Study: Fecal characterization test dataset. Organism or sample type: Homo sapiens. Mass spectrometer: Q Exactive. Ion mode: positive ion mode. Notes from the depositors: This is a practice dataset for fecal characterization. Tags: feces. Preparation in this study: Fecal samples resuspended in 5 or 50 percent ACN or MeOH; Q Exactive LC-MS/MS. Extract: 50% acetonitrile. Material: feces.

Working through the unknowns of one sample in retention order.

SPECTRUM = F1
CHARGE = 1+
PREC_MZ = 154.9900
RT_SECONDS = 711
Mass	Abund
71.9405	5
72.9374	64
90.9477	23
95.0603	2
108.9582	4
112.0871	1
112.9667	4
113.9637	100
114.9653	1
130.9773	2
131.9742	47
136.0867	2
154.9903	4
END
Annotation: Reads as inorganic or metal-containing ion.

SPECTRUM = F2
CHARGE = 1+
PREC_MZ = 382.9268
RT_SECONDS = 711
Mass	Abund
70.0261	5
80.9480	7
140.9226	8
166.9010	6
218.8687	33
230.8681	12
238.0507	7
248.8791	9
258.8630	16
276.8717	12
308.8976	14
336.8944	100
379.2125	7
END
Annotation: Reads as inorganic or metal-containing ion.

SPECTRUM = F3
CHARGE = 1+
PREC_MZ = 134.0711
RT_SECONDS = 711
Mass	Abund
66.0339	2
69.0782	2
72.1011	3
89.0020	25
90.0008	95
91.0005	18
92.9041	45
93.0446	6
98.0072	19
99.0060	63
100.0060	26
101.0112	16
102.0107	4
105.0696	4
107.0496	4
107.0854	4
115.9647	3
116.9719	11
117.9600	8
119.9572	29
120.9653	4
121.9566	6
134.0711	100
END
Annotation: Ion formula C7H8N3+; adduct and structure open. Possibly formed in the source. Much of the strong signal is not assigned to this ion.

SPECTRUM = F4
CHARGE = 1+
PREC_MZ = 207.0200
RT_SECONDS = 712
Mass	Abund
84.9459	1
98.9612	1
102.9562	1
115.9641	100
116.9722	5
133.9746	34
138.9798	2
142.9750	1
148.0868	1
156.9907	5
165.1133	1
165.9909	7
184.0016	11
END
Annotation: Reads as inorganic or metal-containing ion. A better scan would help confirm this.

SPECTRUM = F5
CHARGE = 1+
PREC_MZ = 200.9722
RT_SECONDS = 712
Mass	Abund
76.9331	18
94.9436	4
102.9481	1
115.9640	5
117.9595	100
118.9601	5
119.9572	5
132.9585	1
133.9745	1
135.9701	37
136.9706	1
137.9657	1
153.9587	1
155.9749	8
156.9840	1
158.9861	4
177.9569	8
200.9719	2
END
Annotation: Reads as inorganic or metal-containing ion.

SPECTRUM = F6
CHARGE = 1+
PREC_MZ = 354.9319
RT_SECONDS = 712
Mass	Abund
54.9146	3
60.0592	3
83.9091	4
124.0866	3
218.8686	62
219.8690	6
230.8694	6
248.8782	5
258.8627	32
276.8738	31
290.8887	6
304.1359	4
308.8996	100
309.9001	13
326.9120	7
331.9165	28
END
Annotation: Reads as inorganic or metal-containing ion.

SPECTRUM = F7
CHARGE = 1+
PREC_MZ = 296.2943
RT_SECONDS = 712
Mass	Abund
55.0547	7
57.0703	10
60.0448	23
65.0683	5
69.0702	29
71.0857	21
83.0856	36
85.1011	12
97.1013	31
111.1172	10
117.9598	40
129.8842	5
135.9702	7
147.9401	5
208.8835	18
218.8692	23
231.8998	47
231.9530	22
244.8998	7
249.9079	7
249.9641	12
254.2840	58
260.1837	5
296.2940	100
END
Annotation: Best ion formula, uncertain: C19H38NO+. This spectrum alone may not be enough to confirm it.
Peaks:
- 296.2940: precursor
- 254.2840: C17H36N+
- 111.1172: C8H15+
- 97.1013: C7H13+
- 85.1011: C6H13+
- 83.0856: C6H11+
- 71.0857: C5H11+
- 69.0702: C5H9+
- 60.0448: C2H6NO+
- 57.0703: C4H9+
- 55.0547: C4H7+

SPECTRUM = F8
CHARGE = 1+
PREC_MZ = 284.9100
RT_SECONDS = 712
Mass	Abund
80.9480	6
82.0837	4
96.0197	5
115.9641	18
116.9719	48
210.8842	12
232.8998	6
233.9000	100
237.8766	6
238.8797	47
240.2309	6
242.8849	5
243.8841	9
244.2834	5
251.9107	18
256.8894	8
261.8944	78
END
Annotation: Reads as inorganic or metal-containing ion.

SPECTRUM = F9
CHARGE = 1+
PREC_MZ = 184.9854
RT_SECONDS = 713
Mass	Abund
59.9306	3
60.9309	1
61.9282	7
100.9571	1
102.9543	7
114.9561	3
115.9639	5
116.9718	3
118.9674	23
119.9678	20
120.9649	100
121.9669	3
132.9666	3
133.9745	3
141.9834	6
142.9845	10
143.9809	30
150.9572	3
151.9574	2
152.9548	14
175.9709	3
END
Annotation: Reads as inorganic or metal-containing ion.

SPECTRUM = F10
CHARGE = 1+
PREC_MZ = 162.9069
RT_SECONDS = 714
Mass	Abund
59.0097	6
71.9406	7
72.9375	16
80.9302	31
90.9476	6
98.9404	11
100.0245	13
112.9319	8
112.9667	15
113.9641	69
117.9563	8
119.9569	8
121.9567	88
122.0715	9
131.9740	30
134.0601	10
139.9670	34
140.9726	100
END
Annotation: Reads as inorganic or metal-containing ion.

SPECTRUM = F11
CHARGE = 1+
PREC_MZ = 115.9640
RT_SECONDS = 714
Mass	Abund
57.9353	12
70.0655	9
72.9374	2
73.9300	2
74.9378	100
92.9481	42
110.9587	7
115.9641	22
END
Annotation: Reads as inorganic or metal-containing ion.

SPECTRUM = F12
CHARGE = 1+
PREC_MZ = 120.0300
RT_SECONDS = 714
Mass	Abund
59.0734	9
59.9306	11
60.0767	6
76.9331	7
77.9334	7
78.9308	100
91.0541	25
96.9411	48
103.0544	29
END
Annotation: Reads as inorganic or metal-containing ion. A better scan would help confirm this.

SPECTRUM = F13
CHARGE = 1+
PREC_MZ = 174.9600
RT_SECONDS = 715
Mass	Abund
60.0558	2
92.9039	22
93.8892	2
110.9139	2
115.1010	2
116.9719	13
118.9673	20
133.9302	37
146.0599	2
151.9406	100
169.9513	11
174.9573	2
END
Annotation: Reads as inorganic or metal-containing ion.

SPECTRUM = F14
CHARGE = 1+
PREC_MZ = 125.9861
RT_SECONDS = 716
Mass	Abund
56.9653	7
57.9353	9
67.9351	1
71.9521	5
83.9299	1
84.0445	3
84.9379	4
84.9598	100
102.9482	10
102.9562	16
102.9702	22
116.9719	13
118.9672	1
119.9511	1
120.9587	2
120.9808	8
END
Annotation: Reads as inorganic or metal-containing ion.

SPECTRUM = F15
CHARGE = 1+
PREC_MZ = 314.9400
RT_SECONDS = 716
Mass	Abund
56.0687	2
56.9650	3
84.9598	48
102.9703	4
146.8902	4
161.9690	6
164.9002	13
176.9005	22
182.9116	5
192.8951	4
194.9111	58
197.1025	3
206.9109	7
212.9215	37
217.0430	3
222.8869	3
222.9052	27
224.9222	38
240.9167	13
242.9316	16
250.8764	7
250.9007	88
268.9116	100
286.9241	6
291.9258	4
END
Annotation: Reads as inorganic or metal-containing ion.

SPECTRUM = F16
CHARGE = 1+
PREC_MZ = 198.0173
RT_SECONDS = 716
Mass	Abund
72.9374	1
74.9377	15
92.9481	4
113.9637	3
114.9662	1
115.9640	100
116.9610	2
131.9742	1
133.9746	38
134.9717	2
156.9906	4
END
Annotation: Reads as inorganic or metal-containing ion.

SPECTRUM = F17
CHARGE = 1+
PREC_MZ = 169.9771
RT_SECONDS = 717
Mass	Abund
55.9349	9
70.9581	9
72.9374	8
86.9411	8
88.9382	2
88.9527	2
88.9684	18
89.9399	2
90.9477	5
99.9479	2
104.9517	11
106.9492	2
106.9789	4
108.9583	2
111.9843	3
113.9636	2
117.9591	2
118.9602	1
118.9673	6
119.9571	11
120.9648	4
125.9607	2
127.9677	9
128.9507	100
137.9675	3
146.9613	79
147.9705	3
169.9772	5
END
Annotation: Reads as inorganic or metal-containing ion.

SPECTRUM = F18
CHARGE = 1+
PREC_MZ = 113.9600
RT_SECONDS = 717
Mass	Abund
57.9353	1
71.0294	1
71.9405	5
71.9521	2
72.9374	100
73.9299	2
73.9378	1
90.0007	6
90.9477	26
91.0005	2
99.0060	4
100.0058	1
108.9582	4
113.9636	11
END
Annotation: Reads as inorganic or metal-containing ion.

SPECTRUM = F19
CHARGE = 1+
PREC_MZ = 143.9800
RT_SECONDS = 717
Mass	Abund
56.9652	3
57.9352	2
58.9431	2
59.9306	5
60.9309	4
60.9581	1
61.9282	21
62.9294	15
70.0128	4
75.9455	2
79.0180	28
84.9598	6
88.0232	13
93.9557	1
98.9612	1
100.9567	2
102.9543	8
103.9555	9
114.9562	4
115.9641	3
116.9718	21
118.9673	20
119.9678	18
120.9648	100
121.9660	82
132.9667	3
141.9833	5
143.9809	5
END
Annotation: Reads as inorganic or metal-containing ion.
